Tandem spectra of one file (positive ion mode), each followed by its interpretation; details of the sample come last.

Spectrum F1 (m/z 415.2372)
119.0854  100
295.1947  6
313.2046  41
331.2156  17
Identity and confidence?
Ranked ion formulas (unconfirmed): C19H35N4O4S+ (score 0.64, explains 82%). Top candidate: [M+H]+ of C19H34N4O4S. If C19H35N4O4S+: peaks explained: 331.2156 C15H31N4O2S+, 313.2046 C15H29N4OS+, 295.1947 C15H27N4S+, 119.0854 C9H11+. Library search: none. Elutes at 10.3 min.

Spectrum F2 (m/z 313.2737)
71.0858  32 C5H11+
81.0699  15 C6H9+
83.0857  13 C6H11+
85.1013  27 C6H13+
89.0595  4
95.0855  28 C7H11+
97.1009  6 C7H13+
99.1164  3 C7H15+
109.1010  14 C8H13+
123.1166  7 C9H15+ (C10H22O3 lost)
148.0485  3
229.2238  3
246.8274  3
257.2475  6 C16H33O2+ (C3H4O lost)
294.8950  3
313.2733  100 C19H37O3+ (precursor)
Which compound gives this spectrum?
Likely the lipid MG 16:0 (C19H38O4, [M+H-H2O]+). Elutes at 10.3 min.

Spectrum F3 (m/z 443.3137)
79.0542  8 C6H7+
81.0700  25 C6H9+
93.0698  6 C7H9+
95.0488  8 C6H7O+
95.0854  14 C7H11+
107.0853  10 C8H11+
109.1011  16 C8H13+
121.1004  6 C9H13+
123.1164  6 C9H15+
137.0958  6 C9H13O+
137.1317  7 C10H17+
149.0960  23 C10H13O+
151.0747  8 C9H11O2+
165.0908  100 C10H13O2+
167.0709  5 C9H11O3+
177.0907  14 C11H13O2+
179.0699  27 C10H11O3+
189.0910  5 C12H13O2+
203.1059  6 C13H15O2+
205.1220  25 C13H17O2+
250.8865  6
425.3418  8
Annotation?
Ion formula probably C26H44NaO4+. This scan alone may not settle the call. Elutes at 10.4 min.
Candidates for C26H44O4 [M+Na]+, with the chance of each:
- Obeticholic acid, CCC1C(O)C2C3CCC(C(C)CCC(=O)O)C3(C)CCC2C2(C)CCC(O)CC12 0.07
- CC(CCC(=O)O)C1CCC2C3CCC4CC(OCCO)CCC4(C)C3CCC12C 0.03
- none of these 0.90

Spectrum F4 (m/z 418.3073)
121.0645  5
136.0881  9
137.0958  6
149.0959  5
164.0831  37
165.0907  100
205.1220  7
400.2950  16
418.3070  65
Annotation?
Ranked ion formulas (unconfirmed): C24H40N3O3+ (score 0.57, explains 69%). Top candidate: [M+H]+ of C24H39N3O3. If C24H40N3O3+: peaks explained: 400.2950 C24H38N3O2+, 205.1220 C13H17O2+, 165.0907 C10H13O2+, 149.0959 C10H13O+, 137.0958 C9H13O+, 121.0645 C8H9O+. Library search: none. Elutes at 10.5 min.

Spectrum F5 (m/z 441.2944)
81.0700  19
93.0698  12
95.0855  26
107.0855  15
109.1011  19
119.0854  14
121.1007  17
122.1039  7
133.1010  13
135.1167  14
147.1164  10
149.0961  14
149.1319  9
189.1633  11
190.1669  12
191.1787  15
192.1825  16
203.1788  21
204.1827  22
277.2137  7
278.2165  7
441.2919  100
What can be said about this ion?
By mass alone: 149.1319 C11H17+, 149.0961 C10H13O+, 147.1164 C11H15+, 135.1167 C10H15+, 133.1010 C10H13+, 121.1007 C9H13+, 119.0854 C9H11+, 109.1011 C8H13+, 107.0855 C8H11+, 95.0855 C7H11+, 93.0698 C7H9+, 81.0700 C6H9+. Ranked ion formulas (unconfirmed): C23H41N2O6+ (score 0.09, explains 88%). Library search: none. Elutes at 10.5 min.

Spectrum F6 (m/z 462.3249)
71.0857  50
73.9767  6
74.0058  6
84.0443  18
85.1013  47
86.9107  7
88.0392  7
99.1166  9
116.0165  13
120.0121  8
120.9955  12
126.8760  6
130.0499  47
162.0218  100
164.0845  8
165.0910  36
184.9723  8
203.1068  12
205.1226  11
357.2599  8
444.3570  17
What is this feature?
Ranked ion formulas (unconfirmed): C24H48NO5S+ (score 0.85, explains 75%). If C24H48NO5S+: fragments: 205.1226 C13H17O2+, 203.1068 C13H15O2+, 165.0910 C10H13O2+, 162.0218 C5H8NO3S+, 130.0499 C5H8NO3+, 120.9955 C3H5O3S+, 120.0121 C3H6NO2S+, 116.0165 C4H6NOS+, 99.1166 C7H15+, 88.0392 C3H6NO2+, 85.1013 C6H13+, 84.0443 C4H6NO+, 74.0058 C2H4NS+, 71.0857 C5H11+. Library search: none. Elutes at 10.6 min.

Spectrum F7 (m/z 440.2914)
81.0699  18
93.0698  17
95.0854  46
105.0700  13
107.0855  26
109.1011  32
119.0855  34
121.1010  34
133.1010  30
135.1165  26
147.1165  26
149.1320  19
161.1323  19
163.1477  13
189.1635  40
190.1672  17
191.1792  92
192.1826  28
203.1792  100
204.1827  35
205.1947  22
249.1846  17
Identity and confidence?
By mass alone: 163.1477 C12H19+, 161.1323 C12H17+, 149.1320 C11H17+, 147.1165 C11H15+, 135.1165 C10H15+, 133.1010 C10H13+, 121.1010 C9H13+, 119.0855 C9H11+, 109.1011 C8H13+, 107.0855 C8H11+, 105.0700 C8H9+, 95.0854 C7H11+, 93.0698 C7H9+, 81.0699 C6H9+. Ranked ion formulas (unconfirmed): C24H43NO4P+ (score 0.14, explains 86%); C26H38N3O3+ (score 0.08, explains 95%). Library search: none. Elutes at 10.6 min.

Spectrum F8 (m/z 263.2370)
79.0543  13 C6H7+ (C12H24O lost)
81.0699  66 C6H9+ (C12H22O lost)
83.0856  11 C6H11+ (C12H20O lost)
91.0542  12 C7H7+ (C11H24O lost)
93.0697  19 C7H9+ (C11H22O lost)
95.0854  68 C7H11+ (C11H20O lost)
105.0701  13 C8H9+ (C10H22O lost)
107.0854  21 C8H11+ (C10H20O lost)
109.1011  43 C8H13+ (C10H18O lost)
119.0855  22 C9H11+ (C9H20O lost)
121.1010  19 C9H13+ (C9H18O lost)
123.1165  21 C9H15+ (C9H16O lost)
133.1010  23 C10H13+ (C8H18O lost)
135.1168  16 C10H15+ (C8H16O lost)
147.1168  16 C11H15+ (C7H16O lost)
149.1323  14 C11H17+ (C7H14O lost)
161.1323  15 C12H17+ (C6H14O lost)
163.1478  13 C12H19+ (C6H12O lost)
165.1637  9 C12H21+ (C6H10O lost)
189.1634  9 C14H21+ (C4H10O lost)
245.2263  60 C18H29+ (H2O lost)
263.2367  100 C18H31O+ (precursor)
What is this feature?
A weak lead: FA 18:2, C18H32O2, [M+H-H2O]+. Elutes at 10.6 min.

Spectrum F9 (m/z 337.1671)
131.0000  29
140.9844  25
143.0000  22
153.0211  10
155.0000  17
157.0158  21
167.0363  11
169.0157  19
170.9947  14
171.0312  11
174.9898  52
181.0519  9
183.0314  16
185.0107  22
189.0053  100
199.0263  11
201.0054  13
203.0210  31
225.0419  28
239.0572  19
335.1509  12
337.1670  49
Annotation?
Reads as metal adduct ion. Elutes at 10.6 min.

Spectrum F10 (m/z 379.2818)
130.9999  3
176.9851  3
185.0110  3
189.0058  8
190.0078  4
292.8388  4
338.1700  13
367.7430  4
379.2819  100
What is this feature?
Ion formula C21H40NaO4+; adduct and structure open. Another ion of the same compound would help confirm this. Elutes at 10.7 min.

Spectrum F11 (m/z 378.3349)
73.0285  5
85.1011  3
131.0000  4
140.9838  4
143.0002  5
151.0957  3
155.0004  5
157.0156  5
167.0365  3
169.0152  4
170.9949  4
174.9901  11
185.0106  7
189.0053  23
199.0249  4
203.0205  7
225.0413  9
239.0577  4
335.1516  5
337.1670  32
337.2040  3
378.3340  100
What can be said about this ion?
By mass alone: 85.1011 C6H13+, 73.0285 C3H5O2+. Formula: undetermined. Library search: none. Elutes at 10.7 min.

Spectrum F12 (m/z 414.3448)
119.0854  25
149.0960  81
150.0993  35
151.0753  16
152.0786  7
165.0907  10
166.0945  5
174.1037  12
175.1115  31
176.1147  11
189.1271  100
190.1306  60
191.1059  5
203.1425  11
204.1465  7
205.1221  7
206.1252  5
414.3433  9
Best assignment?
By mass alone: 151.0753 C9H11O2+, 149.0960 C10H13O+, 119.0854 C9H11+. Formula: undetermined. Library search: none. Elutes at 10.7 min.

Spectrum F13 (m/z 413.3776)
149.0960  69 C10H13O+
151.0752  6
174.1037  12 C12H14O+•
175.1116  23 C12H15O+
189.1271  100 C13H17O+
203.1427  11 C14H19O+
413.3812  12 C29H49O+ (precursor)
What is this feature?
[M+H-H2O]+ of C29H50O2; probably alpha-Tocopherol, Cc1c(C)c2c(c(C)c1O)CCC(C)(CCCC(C)CCCC(C)CCCC(C)C)O2 or a near isomer. Class: Prenol lipids. Elutes at 10.7 min.
Candidates, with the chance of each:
- alpha-Tocopherol, Cc1c(C)c2c(c(C)c1O)CCC(C)(CCCC(C)CCCC(C)CCCC(C)C)O2 as [M+H-H2O]+ 0.31
- 2,5,7,8-tetramethyl-2-(4,8,12-trimethyltridecyl)chromene, Cc1cc(C)c2c(c1C)OC(C)(CCCC(C)CCCC(C)CCCC(C)C)C=C2 as [M+H]+ (in silico) 0.04
- 2-hexadecyl-2,5,7,8-tetramethyl-3,4-dihydrochromen-6-ol, CCCCCCCCCCCCCCCCC1(C)CCc2c(C)c(O)c(C)c(C)c2O1 as [M+H-H2O]+ 0.03
- Cc1cc(C)c2c(c1C)OC(C)(CCCC(C)CCCC(C)CCCC(C)C)C(O)C2 as [M+H-H2O]+ 0.03
- Cc1c(C)c2c(c(C)c1O)CC(C)(CCCC(C)CCCC(C)CCCC(C)C)OC2 as [M+H-H2O]+ 0.03
- none of these 0.56

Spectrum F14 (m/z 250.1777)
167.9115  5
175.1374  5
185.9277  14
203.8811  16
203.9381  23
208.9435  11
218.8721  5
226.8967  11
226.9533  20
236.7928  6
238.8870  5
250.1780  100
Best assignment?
Reads as inorganic or metal-containing ion. Elutes at 10.8 min.

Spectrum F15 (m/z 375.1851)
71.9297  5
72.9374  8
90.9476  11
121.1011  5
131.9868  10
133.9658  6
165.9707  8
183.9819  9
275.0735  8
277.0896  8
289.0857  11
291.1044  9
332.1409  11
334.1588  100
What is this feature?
Probably not a sample metabolite as such: iron adduct ion, FeC17H36N2OCl+. Elutes at 10.8 min.

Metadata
The study covers: Homo sapiens, Solanum lycopersicum
Instrument: Q Exactive
Extract: 70/30 methanol/water, SPE
Material: mixture of extracts
Method: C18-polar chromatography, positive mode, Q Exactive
Group: mixture percent fecal 1_fecal 2_tomato_serum: 0_50_0_50
Study: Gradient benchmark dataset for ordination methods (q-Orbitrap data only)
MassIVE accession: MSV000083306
